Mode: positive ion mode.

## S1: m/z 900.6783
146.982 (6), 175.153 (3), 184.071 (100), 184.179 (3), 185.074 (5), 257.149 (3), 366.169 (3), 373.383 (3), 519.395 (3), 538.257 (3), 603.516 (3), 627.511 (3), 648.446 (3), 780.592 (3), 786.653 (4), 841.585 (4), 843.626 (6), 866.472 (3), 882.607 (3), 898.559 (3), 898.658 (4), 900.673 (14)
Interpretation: A weak lead: PC O-46:8, C54H94NO7P, [M+H]+. A better scan would help confirm this. (p = 0.69). It comes off at 571 s.

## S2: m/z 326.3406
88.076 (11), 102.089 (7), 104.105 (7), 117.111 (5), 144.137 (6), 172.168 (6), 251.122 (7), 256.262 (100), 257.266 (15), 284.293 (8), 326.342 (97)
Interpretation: Tentative formulas, best first: C21H44NO+ 0.69. The first would be C21H43NO as [M+H]+. If C21H44NO+: fragment formulas: 284.293 C18H38NO+, 256.262 C16H34NO+, 172.168 C10H22NO+, 144.137 C8H18NO+, 88.076 C4H10NO+. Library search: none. It comes off at 572 s.

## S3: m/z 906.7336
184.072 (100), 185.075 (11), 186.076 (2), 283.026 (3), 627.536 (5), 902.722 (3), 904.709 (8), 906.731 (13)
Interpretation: C54H101NO7P+; most likely C54H100NO7P as [M+H]+. No structure assigned. Class: Glycerophospholipids. (p = 0.90). It comes off at 572 s.

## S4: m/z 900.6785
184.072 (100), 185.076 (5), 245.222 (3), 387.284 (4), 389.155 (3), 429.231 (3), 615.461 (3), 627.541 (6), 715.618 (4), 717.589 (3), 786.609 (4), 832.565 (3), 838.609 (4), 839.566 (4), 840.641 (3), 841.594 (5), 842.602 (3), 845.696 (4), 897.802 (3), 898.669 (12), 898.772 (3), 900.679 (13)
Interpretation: Best ion formula, uncertain: C54H95NO7P+. A better scan would help confirm this. (p = 0.80). It comes off at 584 s.
Assigned peaks: 900.679 = C54H95NO7P+ (precursor); 838.609 = C51H85NO6P+ (C3H10O lost); 786.609 = C48H85NO5P+; 627.541 = C38H76O4P+

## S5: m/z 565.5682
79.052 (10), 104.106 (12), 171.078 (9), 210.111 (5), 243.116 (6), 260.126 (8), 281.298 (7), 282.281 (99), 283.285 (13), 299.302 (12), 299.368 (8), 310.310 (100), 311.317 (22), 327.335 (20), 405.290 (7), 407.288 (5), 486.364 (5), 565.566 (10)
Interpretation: Ion formula C36H73N2O2+; adduct and structure open. A better scan would help confirm this. It comes off at 585 s.

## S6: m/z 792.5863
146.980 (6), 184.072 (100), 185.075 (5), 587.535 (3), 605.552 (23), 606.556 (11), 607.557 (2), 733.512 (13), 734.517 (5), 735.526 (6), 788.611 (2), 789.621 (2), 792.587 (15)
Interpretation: Likely the lipid PC O-38:6 (C46H82NO7P, [M+H]+). A better scan would help confirm this. (p = 0.75). It comes off at 587 s.
Assigned peaks: 792.587 = C46H83NO7P+ (precursor); 735.526 = C43H76O7P+ (C3H7N lost); 733.512 = C43H74O7P+ (C3H9N lost); 605.552 = C42H71NO+•

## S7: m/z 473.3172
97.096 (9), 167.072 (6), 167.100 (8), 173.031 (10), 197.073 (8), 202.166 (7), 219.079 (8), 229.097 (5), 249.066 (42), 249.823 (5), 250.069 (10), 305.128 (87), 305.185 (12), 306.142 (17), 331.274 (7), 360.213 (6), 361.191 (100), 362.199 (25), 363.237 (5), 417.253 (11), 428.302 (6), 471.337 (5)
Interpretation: C29H46O3P+; most likely C29H45O3P as [M+H]+. No structure assigned. (p = 0.88). It comes off at 588 s.
Assigned peaks: 417.253 = C25H38O3P+ (C4H8 lost); 362.199 = C21H31O3P+•; 361.191 = C21H30O3P+; 305.128 = C17H22O3P+; 249.066 = C13H14O3P+; 229.097 = C11H18O3P+
Ranked candidates for C29H45O3P [M+H]+: bis(2,4-ditert-butylphenyl) methyl phosphite, COP(Oc1ccc(C(C)(C)C)cc1C(C)(C)C)Oc1ccc(C(C)(C)C)cc1C(C)(C)C, p=0.29; CC(C)(C)c1ccc(OP(C)(=O)Oc2ccc(C(C)(C)C)cc2C(C)(C)C)c(C(C)(C)C)c1, p=0.09; Cc1cc(C(C)(C)C)c(OP(O)Oc2ccc(C(C)(C)C)cc2C(C)(C)C)c(C(C)(C)C)c1, p=0.04; not listed, p=0.58

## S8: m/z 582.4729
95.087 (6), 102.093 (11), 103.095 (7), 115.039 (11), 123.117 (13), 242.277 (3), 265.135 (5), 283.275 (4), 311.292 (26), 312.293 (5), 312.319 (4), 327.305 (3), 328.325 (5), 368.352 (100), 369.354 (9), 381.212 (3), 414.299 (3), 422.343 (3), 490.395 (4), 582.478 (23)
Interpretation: Best ion formula, uncertain: C34H64NO6+. A better scan would help confirm this. (p = 0.79). It comes off at 591 s.
Assigned peaks: 368.352 = C23H46NO2+; 311.292 = C20H39O2+; 115.039 = C5H7O3+

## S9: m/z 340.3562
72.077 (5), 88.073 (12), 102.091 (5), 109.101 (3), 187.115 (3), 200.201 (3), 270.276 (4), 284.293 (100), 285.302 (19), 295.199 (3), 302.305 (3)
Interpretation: [M+H]+ of C22H45NO; a weak lead is N-butyloctadecanamide, CCCCCCCCCCCCCCCCCC(=O)NCCCC or something close to it. (p = 0.51). It comes off at 596 s.
Assigned peaks: 284.293 = C18H38NO+ (C4H8 lost); 270.276 = C17H36NO+ (C5H10 lost); 102.091 = C5H12NO+
Ranked candidates for C22H45NO [M+H]+: N-butyloctadecanamide, CCCCCCCCCCCCCCCCCC(=O)NCCCC, p=0.12; not listed, p=0.88

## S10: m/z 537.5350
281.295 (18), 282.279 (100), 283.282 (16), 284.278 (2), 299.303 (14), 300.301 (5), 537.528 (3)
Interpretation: Ion formula C34H69N2O2+; adduct and structure open. A better scan would help confirm this. It comes off at 605 s.

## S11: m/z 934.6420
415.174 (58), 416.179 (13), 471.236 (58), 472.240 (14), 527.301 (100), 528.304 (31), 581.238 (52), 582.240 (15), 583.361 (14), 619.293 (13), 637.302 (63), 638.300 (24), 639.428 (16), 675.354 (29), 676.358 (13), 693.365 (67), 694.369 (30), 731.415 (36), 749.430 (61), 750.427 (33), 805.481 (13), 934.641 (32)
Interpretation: Best ion formula, uncertain: C56H88NO10+. This ion alone may not settle the call. It comes off at 606 s.

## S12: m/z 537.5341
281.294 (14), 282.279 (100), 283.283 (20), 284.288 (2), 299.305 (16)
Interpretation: Ion formula C34H69N2O2+; adduct and structure open. A better scan would help confirm this. It comes off at 606 s.

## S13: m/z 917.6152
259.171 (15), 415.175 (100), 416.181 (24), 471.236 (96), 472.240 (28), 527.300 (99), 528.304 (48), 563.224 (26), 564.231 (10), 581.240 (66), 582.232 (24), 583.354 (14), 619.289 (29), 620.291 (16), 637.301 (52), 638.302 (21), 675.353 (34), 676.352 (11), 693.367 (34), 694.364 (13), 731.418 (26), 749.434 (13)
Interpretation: Best ion formula, uncertain: C56H85O10+. A better scan would help confirm this. It comes off at 606 s.

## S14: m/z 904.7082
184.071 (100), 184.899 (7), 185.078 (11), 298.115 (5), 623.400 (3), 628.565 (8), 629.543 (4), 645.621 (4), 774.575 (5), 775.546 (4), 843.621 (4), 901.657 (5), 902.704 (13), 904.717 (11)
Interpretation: Best ion formula, uncertain: C54H99NO7P+. A better scan would help confirm this. (p = 0.77). It comes off at 612 s.
Assigned peaks: 904.717 = C54H99NO7P+ (precursor); 774.575 = C46H81NO6P+; 629.543 = C41H73O4+; 628.565 = C41H74NO3+

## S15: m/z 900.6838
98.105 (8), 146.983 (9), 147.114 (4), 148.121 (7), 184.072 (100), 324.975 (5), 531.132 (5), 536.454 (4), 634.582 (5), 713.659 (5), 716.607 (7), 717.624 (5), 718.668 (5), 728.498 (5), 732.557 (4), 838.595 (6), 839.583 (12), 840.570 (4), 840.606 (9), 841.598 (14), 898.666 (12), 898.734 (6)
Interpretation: A weak lead: PC O-46:8, C54H94NO7P, [M+H]+. A better scan would help confirm this. (p = 0.68). It comes off at 613 s.
Assigned peaks: 728.498 = C43H71NO6P+; 718.668 = C46H88NO4+; 717.624 = C46H86O3P+; 634.582 = C37H81NO4P+; 146.983 = C4H4O4P+

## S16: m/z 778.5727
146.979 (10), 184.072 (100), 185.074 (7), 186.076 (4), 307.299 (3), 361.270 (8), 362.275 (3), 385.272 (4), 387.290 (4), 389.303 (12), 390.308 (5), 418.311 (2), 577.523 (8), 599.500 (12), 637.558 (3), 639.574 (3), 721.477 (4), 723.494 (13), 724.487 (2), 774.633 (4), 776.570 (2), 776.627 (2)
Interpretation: C45H81NO7P+; most likely C45H80NO7P as [M+H]+. No structure assigned. (p = 0.75). It comes off at 617 s.
Assigned peaks: 599.500 = C39H67O4+; 389.303 = C25H41O3+; 385.272 = C25H37O3+; 361.270 = C23H37O3+

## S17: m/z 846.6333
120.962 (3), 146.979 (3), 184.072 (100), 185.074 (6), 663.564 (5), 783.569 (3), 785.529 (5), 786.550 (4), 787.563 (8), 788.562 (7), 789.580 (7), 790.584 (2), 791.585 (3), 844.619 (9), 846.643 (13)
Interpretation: A weak lead: PC O-42:7, C50H88NO7P, [M+H]+. A better scan would help confirm this. (p = 0.69). It comes off at 617 s.
Assigned peaks: 787.563 = C47H80O7P+ (C3H9N lost)

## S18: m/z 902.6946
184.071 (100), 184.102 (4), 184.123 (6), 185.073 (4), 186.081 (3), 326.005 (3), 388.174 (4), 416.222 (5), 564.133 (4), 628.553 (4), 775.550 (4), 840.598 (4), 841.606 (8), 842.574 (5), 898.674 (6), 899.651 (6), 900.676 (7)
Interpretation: Best ion formula, uncertain: C54H97NO7P+. (p = 0.67). It comes off at 619 s.

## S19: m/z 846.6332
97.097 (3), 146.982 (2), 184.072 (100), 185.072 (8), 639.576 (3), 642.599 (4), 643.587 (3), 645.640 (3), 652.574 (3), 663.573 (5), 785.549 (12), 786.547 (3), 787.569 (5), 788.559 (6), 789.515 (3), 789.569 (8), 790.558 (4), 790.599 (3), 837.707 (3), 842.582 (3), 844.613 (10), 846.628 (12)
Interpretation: A weak lead: PC O-42:7, C50H88NO7P, [M+H]+. A better scan would help confirm this. (p = 0.69). It comes off at 625 s.

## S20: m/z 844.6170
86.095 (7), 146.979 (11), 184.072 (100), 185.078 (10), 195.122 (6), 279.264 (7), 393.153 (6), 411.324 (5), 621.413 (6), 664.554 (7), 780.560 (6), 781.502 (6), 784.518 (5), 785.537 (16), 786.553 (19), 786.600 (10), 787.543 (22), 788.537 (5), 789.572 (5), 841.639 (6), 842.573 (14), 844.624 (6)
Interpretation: Best ion formula, uncertain: C48H88NNaO7P+. (p = 0.52). It comes off at 635 s.
Assigned peaks: 787.543 = C44H79NNaO7P+•; 785.537 = C45H79NaO7P+ (C3H9N lost); 411.324 = C28H43O2+; 279.264 = C17H36NaO+

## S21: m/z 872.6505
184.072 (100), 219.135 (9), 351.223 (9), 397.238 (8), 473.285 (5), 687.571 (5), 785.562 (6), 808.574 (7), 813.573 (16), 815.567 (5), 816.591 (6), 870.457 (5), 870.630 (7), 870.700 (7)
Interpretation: Best ion formula, uncertain: C52H91NO7P+. A better scan would help confirm this. (p = 0.72). It comes off at 636 s.
Assigned peaks: 813.573 = C49H82O7P+ (C3H9N lost)

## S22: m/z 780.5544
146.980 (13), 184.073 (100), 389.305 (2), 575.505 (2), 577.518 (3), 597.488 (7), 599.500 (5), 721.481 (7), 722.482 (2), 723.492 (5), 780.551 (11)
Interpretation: Best ion formula, uncertain: C42H80NNaO8P+. (p = 0.62). It comes off at 649 s.
Assigned peaks: 780.551 = C42H80NNaO8P+ (precursor); 146.980 = C2H5NaO4P+

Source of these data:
Organism: Homo sapiens
Acquired on: maXis
Preparation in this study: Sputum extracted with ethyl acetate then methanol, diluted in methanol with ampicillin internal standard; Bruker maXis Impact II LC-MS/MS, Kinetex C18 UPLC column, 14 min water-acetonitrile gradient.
Sample metadata: clinical group: cystic fibrosis; method: Bruker maXis Impact II, C18 reversed-phase LC-MS/MS; material: sputum; extract: ethyl acetate and methanol
Project: Longitudinal CF Sputum Samples
Keywords: Cystic Fibrosis
